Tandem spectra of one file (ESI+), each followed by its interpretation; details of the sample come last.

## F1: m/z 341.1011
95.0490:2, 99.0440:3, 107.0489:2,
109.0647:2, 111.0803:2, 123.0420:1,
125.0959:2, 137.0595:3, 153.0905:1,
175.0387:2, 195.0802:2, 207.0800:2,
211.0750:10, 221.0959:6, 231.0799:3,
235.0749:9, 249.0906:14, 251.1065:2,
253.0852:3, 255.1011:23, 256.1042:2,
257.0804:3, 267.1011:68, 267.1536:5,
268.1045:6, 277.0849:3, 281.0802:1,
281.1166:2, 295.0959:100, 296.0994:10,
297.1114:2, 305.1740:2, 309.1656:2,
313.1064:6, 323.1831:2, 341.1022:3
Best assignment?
Ion C19H17O6+, likely [M+H]+ of C19H16O6; structure open. Estimated probability 0.89. Elutes at 204 s.
Peaks:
  341.1022 precursor
  313.1064 C18H17O5+ (CO lost)
  295.0959 C18H15O4+ (CH2O2 lost)
  267.1011 C17H15O3+ (C2H2O3 lost)
  255.1011 C16H15O3+ (C3H2O3 lost)
  249.0906 C17H13O2+ (C2H4O4 lost)
  235.0749 C16H11O2+
  221.0959 C16H13O+
  211.0750 C14H11O2+

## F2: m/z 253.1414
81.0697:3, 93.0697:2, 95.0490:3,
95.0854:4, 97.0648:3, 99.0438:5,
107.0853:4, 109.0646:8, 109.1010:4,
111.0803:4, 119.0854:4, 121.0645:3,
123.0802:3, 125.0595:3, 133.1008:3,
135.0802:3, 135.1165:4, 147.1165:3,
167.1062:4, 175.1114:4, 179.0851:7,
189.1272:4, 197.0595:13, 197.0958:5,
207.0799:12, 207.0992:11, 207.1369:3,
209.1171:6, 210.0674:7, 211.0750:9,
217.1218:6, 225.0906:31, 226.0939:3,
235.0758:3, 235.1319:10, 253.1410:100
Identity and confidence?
Best ion formula, uncertain: C12H22NaO4+. This spectrum alone may not be enough to confirm it. Elutes at 202 s.

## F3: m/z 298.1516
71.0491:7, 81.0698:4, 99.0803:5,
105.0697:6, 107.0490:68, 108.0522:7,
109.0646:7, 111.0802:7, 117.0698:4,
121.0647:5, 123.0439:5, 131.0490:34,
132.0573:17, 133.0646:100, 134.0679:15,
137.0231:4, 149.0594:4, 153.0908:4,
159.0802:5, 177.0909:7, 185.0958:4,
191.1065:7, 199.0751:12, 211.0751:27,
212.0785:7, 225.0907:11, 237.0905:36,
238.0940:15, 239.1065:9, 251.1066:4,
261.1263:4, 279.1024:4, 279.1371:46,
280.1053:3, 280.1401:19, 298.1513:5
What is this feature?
Reads as calcium adduct ion (CaC14H28NOS+). Estimated probability 0.54. Elutes at 250 s.

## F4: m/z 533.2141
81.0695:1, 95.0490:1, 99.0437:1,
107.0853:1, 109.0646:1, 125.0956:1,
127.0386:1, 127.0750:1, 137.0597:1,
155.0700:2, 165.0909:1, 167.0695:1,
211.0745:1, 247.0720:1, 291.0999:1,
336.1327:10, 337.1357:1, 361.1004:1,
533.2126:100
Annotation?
Fragments with one fitting formula: 165.0909 C10H13O2+, 155.0700 C8H11O3+, 137.0597 C8H9O2+, 127.0750 C7H11O2+, 127.0386 C6H7O3+, 125.0956 C8H13O+, 109.0646 C7H9O+, 107.0853 C8H11+, 99.0437 C5H7O2+, 95.0490 C6H7O+. No formula scored well. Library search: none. Elutes at 229 s.

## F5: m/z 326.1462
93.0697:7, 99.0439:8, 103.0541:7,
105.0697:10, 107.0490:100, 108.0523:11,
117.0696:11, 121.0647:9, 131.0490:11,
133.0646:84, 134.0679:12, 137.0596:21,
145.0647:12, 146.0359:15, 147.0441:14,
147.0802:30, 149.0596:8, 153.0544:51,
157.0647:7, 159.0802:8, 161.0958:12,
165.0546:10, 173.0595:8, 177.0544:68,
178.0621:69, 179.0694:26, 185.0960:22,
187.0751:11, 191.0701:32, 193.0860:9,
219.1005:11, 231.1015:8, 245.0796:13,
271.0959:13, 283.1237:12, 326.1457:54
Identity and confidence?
Best ion formula, uncertain: C20H21O4+. The selected precursor is its M+1 isotope peak. Estimated probability 0.65. Elutes at 271 s.

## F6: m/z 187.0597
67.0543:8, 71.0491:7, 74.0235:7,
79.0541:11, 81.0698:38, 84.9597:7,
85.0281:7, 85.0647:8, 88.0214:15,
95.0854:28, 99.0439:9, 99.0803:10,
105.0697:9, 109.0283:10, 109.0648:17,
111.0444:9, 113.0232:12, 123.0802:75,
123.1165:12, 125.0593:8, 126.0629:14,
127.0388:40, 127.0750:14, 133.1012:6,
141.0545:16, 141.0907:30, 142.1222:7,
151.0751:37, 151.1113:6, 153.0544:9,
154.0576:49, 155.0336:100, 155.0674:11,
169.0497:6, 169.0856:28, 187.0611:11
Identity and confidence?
Ion C8H11O5+, likely [M+H]+ of C8H10O5; structure open. Estimated probability 0.80. Elutes at 91 s.
Peaks:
  187.0611 precursor
  169.0497 C8H9O4+ (H2O lost)
  155.0336 C7H7O4+ (CH4O lost)
  141.0545 C7H9O3+ (CH2O2 lost)
  127.0388 C6H7O3+ (C2H4O2 lost)
  125.0593 C7H9O2+ (CH2O3 lost)
  113.0232 C5H5O3+ (C3H6O2 lost)
  111.0444 C6H7O2+ (C2H4O3 lost)
  109.0648 C7H9O+ (CH2O4 lost)
  109.0283 C6H5O2+ (C2H6O3 lost)
  99.0803 C6H11O+ (C2O4 lost)
  99.0439 C5H7O2+ (C3H4O3 lost)
  85.0647 C5H9O+
  85.0281 C4H5O2+
  81.0698 C6H9+
  79.0541 C6H7+
  71.0491 C4H7O+
  67.0543 C5H7+
Ranked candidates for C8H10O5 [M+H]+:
  methyl 2-(3-methoxy-5-oxo-2H-furan-2-yl)acetate, COC(=O)CC1OC(=O)C=C1OC (18%)
  something else (82%)

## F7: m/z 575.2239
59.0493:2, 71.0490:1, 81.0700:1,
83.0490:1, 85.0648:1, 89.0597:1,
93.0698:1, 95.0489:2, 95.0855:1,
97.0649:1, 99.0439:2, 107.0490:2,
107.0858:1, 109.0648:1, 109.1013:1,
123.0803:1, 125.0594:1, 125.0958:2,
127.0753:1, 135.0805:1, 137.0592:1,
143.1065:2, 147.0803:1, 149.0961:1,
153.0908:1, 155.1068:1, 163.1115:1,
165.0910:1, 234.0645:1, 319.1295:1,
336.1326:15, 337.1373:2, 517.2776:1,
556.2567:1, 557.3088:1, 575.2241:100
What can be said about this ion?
Fragments with one fitting formula: 165.0910 C10H13O2+, 163.1115 C11H15O+, 155.1068 C9H15O2+, 153.0908 C9H13O2+, 149.0961 C10H13O+, 143.1065 C8H15O2+, 135.0805 C9H11O+, 127.0753 C7H11O2+, 125.0958 C8H13O+, 125.0594 C7H9O2+, 123.0803 C8H11O+, 109.1013 C8H13+, 109.0648 C7H9O+, 107.0858 C8H11+, 107.0490 C7H7O+, 99.0439 C5H7O2+, 97.0649 C6H9O+, 95.0855 C7H11+, 95.0489 C6H7O+, 93.0698 C7H9+, 89.0597 C4H9O2+, 85.0648 C5H9O+, 83.0490 C5H7O+, 81.0700 C6H9+, 71.0490 C4H7O+, 59.0493 C3H7O+. Candidate ion formulas, none certain: C31H36NaO9+ (score 0.25, explains 90%). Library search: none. Elutes at 262 s.

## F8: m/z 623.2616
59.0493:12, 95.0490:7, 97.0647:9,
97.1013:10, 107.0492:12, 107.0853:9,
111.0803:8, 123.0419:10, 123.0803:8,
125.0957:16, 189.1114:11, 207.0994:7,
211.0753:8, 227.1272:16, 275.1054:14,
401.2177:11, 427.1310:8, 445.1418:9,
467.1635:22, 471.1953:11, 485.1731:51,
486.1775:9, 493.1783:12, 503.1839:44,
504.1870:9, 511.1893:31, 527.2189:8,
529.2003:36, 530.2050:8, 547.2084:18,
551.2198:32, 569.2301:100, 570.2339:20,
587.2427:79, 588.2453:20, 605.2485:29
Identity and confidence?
Neutral losses: 3 H2O to 569.2301. Fragments with one fitting formula: 125.0957 C8H13O+, 123.0803 C8H11O+, 111.0803 C7H11O+, 107.0853 C8H11+, 107.0492 C7H7O+, 97.1013 C7H13+, 97.0647 C6H9O+, 95.0490 C6H7O+, 59.0493 C3H7O+. No formula scored well. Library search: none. Elutes at 300 s.

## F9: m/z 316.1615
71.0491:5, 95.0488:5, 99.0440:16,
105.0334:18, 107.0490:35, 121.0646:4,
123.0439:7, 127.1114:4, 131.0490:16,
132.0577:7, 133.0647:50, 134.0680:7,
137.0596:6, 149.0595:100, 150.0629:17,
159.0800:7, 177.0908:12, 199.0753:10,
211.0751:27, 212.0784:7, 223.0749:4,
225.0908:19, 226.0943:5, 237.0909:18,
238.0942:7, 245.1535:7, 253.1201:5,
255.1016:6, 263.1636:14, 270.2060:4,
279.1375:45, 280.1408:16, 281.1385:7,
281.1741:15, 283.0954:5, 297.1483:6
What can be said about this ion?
Tentatively Platyphyllonol, O=C(CCc1ccc(O)cc1)CC(O)CCc1ccc(O)cc1 or a related isomer (C19H22O4, [M+H]+). The selected precursor is its M+1 isotope peak. Estimated probability 0.57. Elutes at 198 s.

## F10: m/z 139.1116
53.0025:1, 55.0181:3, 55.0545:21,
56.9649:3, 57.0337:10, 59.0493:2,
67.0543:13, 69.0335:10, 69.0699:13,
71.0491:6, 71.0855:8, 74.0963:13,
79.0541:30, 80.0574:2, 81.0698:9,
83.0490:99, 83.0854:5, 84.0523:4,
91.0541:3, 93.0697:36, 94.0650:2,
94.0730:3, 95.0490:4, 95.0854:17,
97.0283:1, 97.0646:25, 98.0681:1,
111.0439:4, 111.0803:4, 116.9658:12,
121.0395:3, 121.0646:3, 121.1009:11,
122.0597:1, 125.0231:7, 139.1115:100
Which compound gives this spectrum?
Ion C9H15O+, likely [M+H]+ of C9H14O; structure open. Estimated probability 0.81. Elutes at 198 s.
Peaks:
  139.1115 precursor
  121.1009 C9H13+ (H2O lost)
  111.0803 C7H11O+ (C2H4 lost)
  97.0646 C6H9O+ (C3H6 lost)
  95.0854 C7H11+ (C2H4O lost)
  95.0490 C6H7O+ (C3H8 lost)
  93.0697 C7H9+ (C2H6O lost)
  83.0854 C6H11+ (C3H4O lost)
  83.0490 C5H7O+ (C4H8 lost)
  81.0698 C6H9+ (C3H6O lost)
  79.0541 C6H7+ (C3H8O lost)
  71.0855 C5H11+ (C4H4O lost)
  71.0491 C4H7O+ (C5H8 lost)
  69.0699 C5H9+ (C4H6O lost)
  69.0335 C4H5O+ (C5H10 lost)
  67.0543 C5H7+ (C4H8O lost)
  57.0337 C3H5O+ (C6H10 lost)
  55.0545 C4H7+ (C5H8O lost)
Ranked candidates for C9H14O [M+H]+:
  2,4-Nonadienal, CCCCC=CC=CC=O (42%)
  2-pentylfuran, CCCCCc1ccco1 (9%)
  something else (49%)

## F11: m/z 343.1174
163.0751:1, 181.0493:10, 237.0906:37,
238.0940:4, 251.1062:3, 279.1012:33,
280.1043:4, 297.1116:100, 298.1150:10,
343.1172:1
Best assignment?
Likely metal adduct ion. Estimated probability 0.54. Elutes at 224 s.

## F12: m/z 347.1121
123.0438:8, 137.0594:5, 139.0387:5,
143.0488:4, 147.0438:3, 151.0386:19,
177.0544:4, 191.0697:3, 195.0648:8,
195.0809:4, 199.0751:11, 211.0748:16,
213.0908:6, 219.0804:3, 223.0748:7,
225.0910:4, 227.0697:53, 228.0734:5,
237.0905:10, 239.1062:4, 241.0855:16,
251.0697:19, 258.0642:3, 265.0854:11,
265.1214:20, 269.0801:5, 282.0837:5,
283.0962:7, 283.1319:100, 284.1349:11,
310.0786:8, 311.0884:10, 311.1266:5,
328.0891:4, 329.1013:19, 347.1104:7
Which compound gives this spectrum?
Ion C18H19O7+, likely [M+H]+ of C18H18O7; structure open. Estimated probability 0.84. Elutes at 173 s.
Peaks:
  347.1104 precursor
  329.1013 C18H17O6+ (H2O lost)
  283.0962 C17H15O4+ (CH2O2 + H2O lost)
  269.0801 C16H13O4+ (C2H6O3 lost)
  265.0854 C17H13O3+ (CH6O4 lost)
  251.0697 C16H11O3+ (C2H8O4 lost)
  241.0855 C15H13O3+
  237.0905 C16H13O2+
  227.0697 C14H11O3+
  223.0748 C15H11O2+
  213.0908 C14H13O2+
  211.0748 C14H11O2+
  199.0751 C13H11O2+
  195.0648 C10H11O4+
  151.0386 C8H7O3+
  139.0387 C7H7O3+
  137.0594 C8H9O2+
  123.0438 C7H7O2+

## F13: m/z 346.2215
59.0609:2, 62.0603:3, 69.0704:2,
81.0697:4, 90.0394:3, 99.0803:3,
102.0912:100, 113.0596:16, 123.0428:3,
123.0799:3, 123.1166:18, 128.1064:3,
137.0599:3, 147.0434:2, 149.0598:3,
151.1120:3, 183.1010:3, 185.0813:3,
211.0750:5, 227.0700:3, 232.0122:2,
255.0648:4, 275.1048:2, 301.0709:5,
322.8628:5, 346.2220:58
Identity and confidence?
Best ion formula, uncertain: C17H32NO6+. Estimated probability 0.66. Elutes at 64 s.
Peaks:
  346.2220 precursor
  123.1166 C9H15+
  113.0596 C6H9O2+
  102.0912 C5H12NO+
  81.0697 C6H9+

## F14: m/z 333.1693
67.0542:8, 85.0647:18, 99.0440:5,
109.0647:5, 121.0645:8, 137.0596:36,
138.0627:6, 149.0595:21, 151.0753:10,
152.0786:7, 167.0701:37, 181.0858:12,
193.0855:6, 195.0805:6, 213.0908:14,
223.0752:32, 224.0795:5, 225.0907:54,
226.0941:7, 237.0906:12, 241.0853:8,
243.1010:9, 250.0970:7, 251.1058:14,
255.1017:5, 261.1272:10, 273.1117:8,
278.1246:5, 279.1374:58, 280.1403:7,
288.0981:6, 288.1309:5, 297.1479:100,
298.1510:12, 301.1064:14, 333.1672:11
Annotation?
Best ion formula, uncertain: C19H25O5+. Estimated probability 0.90. Elutes at 191 s.
Peaks:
  333.1672 precursor
  297.1479 C19H21O3+ (2 H2O lost)
  279.1374 C19H19O2+ (3 H2O lost)
  273.1117 C16H17O4+ (C3H8O lost)
  261.1272 C19H17O+ (H8O4 lost)
  255.1017 C16H15O3+ (C3H10O2 lost)
  251.1058 C17H15O2+ (C2H10O3 lost)
  243.1010 C15H15O3+ (C4H10O2 lost)
  237.0906 C16H13O2+ (C3H12O3 lost)
  213.0908 C14H13O2+
  193.0855 C11H13O3+
  181.0858 C10H13O3+
  167.0701 C9H11O3+
  151.0753 C9H11O2+
  149.0595 C9H9O2+
  137.0596 C8H9O2+
  121.0645 C8H9O+
  109.0647 C7H9O+
  99.0440 C5H7O2+
  85.0647 C5H9O+
  67.0542 C5H7+

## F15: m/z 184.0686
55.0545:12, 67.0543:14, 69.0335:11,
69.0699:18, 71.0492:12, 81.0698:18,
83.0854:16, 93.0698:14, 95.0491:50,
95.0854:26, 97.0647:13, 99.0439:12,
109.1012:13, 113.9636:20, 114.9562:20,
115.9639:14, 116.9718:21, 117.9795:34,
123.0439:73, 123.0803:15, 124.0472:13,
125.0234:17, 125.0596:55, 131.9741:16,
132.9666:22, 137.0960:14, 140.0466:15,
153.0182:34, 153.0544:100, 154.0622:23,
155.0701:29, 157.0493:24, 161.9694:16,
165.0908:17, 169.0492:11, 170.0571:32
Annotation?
Best ion formula, uncertain: C9H11O4+. The selected precursor is its M+1 isotope peak. Estimated probability 0.62. Elutes at 11 s.

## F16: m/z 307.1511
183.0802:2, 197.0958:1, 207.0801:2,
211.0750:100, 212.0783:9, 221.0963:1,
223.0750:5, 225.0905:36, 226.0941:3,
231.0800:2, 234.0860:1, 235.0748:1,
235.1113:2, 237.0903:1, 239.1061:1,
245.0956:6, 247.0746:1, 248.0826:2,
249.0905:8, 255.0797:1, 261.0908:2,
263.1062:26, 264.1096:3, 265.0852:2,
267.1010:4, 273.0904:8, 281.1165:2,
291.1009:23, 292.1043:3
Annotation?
Ion formula C15H24NaO5+; adduct and structure open. This scan alone may not settle the call. Elutes at 178 s.

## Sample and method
Acquired on: Q Exactive
Study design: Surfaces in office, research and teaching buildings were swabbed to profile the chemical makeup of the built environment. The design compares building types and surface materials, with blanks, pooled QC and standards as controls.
Method: C18 positive ESI Q Exactive Plus
Run type: blank
Title: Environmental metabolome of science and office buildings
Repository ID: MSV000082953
